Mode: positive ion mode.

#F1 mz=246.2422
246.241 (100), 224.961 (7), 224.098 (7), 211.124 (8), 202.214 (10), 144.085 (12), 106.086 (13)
Ion formula C14H32NO2+; adduct and structure open. It comes off at 278 s.

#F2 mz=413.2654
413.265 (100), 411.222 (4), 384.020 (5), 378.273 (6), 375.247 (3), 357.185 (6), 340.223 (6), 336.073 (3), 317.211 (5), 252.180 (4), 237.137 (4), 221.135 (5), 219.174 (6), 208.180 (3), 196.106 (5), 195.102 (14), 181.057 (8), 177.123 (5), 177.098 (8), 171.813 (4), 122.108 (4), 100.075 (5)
Tentative composition C24H38NaO4+. It comes off at 284 s.

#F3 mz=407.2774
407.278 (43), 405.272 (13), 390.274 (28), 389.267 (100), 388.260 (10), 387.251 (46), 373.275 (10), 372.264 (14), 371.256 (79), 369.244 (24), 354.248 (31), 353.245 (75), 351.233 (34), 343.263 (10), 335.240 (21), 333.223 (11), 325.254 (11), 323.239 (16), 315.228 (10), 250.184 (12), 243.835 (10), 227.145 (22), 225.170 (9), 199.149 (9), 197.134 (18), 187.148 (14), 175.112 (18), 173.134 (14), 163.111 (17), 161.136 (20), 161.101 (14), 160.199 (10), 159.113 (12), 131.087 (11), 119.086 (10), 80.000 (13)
Likely formula C24H38O5 ([M+H]+, ion C24H39O5+). Likely class: Steroids and steroid derivatives. Confidence 0.84. It comes off at 288 s.
Peaks: 390.274 = C24H38O4+•; 389.267 = C24H37O4+ loss of H2O; 388.260 = C24H36O4+•; 372.264 = C24H36O3+•; 371.256 = C24H35O3+ loss of 2 H2O; 353.245 = C24H33O2+ loss of 3 H2O; 343.263 = C23H35O2+ loss of CH2O2 + H2O; 187.148 = C14H19+; 175.112 = C12H15O+; 163.111 = C11H15O+; 119.086 = C9H11+

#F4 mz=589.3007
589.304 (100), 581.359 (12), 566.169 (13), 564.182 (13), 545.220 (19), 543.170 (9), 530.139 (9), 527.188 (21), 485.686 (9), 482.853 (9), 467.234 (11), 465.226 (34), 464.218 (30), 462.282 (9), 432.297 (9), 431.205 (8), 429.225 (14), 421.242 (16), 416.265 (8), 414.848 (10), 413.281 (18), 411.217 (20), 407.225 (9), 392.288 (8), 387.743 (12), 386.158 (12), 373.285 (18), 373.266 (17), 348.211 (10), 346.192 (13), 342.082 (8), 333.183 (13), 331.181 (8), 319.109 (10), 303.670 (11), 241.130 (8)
Tentative composition C33H41N4O6+. This scan alone may not settle the call. Confidence 0.79. It comes off at 289 s.
Candidates for C33H40N4O6 [M+H]+, with the chance of each: C=CC1=C(C)C(CC2=NC(=Cc3[nH]c(CC4NC(=O)C(C)=C4CC)c(C)c3CCC(=O)O)C(CCC(=O)O)=C2C)NC1=O (0.18); CCC1=C(C)C(C=c2[nH]c(=Cc3[nH]c(CC4NC(=O)C(C)=C4CC)c(C)c3CCC(=O)O)c(CCC(=O)O)c2C)=NC1=O (0.03); other (0.79)
Peaks: 589.304 = C33H41N4O6+ precursor; 467.234 = C30H31N2O3+; 465.226 = C28H33O6+; 464.218 = C26H30N3O5+; 431.205 = C25H27N4O3+; 421.242 = C21H33N4O5+; 416.265 = C24H36N2O4+•; 407.225 = C29H29NO+•; 348.211 = C15H30N3O6+; 342.082 = C17H14N2O6+•; 331.181 = C22H23N2O+

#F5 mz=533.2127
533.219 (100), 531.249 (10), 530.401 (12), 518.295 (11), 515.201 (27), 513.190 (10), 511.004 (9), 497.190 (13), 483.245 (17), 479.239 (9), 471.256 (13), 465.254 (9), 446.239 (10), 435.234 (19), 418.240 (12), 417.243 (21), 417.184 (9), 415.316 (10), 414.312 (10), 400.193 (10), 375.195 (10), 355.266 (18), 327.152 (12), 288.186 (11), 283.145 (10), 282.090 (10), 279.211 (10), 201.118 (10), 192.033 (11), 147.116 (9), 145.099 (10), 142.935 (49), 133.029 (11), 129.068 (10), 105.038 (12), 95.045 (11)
Losses from the precursor: H2O to 515.201, 2 H2O to 497.190, H3PO4 to 435.234. By mass alone: 147.116 C11H15+. Formula: undetermined. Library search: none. It comes off at 290 s.

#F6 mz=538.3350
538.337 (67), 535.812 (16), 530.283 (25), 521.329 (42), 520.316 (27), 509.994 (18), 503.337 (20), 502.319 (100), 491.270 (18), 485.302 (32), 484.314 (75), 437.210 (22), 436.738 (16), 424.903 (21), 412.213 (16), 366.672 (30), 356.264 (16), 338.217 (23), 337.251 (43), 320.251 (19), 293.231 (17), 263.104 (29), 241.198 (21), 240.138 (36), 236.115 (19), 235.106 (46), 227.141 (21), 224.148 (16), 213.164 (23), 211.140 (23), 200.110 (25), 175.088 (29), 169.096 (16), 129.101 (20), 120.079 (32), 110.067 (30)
Tentative composition C29H48NO8+. This scan alone may not settle the call. Some main peaks are unassigned, so the spectrum may be mixed. It comes off at 295 s.

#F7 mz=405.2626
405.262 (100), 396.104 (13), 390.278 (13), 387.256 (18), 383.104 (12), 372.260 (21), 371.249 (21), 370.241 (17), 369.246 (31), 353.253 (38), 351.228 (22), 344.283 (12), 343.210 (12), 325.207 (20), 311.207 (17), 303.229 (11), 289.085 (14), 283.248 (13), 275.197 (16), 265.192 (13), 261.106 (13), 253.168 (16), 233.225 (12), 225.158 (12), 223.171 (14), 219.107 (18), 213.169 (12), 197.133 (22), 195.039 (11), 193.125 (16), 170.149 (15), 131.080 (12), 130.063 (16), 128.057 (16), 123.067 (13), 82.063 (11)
Tentative composition C24H37O5+. Some main peaks are unassigned, so the spectrum may be mixed. It comes off at 295 s.

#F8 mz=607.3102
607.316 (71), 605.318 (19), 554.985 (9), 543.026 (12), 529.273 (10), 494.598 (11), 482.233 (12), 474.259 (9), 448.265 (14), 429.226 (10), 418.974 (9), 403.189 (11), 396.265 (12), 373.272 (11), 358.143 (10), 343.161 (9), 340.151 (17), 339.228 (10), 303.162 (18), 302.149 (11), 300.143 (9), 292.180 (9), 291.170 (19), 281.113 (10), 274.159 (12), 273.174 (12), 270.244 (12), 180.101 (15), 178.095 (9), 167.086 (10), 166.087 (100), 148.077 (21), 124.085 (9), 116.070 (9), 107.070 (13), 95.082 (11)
By mass alone: 167.086 C13H11+, 166.087 C9H12NO2+, 116.070 C5H10NO2+, 107.070 C4H11O3+. Formula: undetermined. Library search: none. It comes off at 299 s.

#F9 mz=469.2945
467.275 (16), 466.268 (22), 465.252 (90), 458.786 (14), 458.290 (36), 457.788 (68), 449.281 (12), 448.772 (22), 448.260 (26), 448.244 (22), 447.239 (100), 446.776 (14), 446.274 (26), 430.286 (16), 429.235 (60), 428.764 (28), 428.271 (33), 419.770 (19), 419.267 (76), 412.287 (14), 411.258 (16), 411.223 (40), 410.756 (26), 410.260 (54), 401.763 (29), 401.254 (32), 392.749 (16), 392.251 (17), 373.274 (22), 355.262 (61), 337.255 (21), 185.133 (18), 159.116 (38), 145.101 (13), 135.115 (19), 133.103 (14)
Tentative composition C29H41O5+. Another ion of the same compound would help confirm this. Some main peaks are unassigned, so the spectrum may be mixed. It comes off at 299 s.

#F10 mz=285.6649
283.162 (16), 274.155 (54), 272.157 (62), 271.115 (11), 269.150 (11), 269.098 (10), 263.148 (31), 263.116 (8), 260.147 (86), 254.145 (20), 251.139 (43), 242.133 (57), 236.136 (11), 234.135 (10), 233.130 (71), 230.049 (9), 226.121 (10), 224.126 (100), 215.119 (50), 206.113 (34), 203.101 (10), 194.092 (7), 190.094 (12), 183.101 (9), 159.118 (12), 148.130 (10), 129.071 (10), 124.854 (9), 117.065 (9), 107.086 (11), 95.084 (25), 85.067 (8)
Formula: undetermined. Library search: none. It comes off at 301 s.

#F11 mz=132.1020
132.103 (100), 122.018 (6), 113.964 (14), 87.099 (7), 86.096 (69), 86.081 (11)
Tentatively Leucine, CC(C)CC(N)C(=O)O or a related isomer (C6H13NO2, [M+H]+). Confidence 0.61. It comes off at 304 s.
Candidates for C6H13NO2 [M+H]+, with the chance of each: Leucine, CC(C)CC(N)C(=O)O (0.61); Isoleucine, CCC(C)C(N)C(=O)O (0.07); other (0.32)
Peaks: 132.103 = C6H14NO2+ precursor; 86.096 = C5H12N+ loss of CH2O2

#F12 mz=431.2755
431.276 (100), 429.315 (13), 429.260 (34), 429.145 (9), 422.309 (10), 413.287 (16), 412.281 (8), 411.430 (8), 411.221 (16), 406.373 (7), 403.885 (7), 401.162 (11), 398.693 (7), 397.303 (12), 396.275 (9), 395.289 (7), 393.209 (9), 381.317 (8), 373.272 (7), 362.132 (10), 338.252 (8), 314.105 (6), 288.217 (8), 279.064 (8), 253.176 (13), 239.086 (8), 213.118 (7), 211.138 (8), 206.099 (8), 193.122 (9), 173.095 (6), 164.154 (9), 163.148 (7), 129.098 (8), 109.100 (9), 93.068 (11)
Tentative composition C24H40NaO5+. This scan alone may not settle the call. It comes off at 305 s.

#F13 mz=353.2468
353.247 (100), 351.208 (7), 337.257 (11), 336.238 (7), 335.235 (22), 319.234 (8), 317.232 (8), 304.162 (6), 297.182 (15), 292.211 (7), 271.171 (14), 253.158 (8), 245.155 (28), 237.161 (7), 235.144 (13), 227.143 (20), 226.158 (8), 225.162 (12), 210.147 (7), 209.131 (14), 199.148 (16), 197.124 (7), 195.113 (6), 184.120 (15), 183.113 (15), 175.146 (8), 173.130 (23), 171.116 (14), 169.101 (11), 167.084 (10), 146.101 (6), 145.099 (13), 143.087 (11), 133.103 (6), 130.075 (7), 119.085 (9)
Tentative composition C24H33O2+. Possibly formed in the source. It comes off at 310 s.

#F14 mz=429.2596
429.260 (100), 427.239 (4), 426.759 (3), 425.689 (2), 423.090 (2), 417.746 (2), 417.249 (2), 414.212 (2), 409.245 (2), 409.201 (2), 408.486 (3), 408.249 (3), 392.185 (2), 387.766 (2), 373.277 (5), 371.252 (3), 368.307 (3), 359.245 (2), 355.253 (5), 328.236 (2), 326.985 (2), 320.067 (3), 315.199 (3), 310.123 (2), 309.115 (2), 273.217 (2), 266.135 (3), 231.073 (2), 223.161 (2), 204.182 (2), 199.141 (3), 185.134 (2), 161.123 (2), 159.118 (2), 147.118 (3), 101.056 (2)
Tentative composition C24H38NaO5+. This scan alone may not settle the call. It comes off at 310 s.

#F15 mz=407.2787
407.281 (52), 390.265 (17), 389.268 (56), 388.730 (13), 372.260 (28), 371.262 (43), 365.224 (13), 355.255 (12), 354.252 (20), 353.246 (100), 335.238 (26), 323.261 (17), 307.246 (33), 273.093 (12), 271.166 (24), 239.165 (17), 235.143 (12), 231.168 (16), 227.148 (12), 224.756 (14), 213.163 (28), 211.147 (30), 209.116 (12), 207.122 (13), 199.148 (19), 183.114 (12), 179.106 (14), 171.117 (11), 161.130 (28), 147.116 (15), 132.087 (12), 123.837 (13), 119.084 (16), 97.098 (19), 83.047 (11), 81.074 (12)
Ion formula C24H39O5+; adduct and structure open. It comes off at 312 s.

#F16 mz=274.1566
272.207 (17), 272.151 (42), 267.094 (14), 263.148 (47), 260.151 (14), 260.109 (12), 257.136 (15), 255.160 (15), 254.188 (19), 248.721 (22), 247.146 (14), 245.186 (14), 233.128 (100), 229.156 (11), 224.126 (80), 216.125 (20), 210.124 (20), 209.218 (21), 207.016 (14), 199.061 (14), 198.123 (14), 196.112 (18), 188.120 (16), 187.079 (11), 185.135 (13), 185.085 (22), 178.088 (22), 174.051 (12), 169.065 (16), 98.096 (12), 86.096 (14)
Losses from the precursor: HCN to 247.146. By mass alone: 98.096 C6H12N+, 86.096 C5H12N+. Formula: undetermined. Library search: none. It comes off at 316 s.

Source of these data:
Sample origin: Mus musculus
Instrument: maXis
Preparation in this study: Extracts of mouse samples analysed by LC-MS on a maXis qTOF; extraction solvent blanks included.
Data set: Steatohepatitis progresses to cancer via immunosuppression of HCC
